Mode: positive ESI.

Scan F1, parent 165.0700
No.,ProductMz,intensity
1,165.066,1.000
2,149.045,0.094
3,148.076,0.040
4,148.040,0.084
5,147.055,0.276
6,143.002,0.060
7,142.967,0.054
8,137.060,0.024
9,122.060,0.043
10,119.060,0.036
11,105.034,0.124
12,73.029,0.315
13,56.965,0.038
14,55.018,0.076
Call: Low-mass fragments fit 73.029 C3H5O2+. tR 0.4 min.

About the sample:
MS platform: Q Exactive
Study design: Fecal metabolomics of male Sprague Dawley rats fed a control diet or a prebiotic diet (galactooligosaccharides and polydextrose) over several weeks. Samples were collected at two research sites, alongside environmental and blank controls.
Run type: medium control
Material: bedding
Title: ONR RatStudy
MassIVE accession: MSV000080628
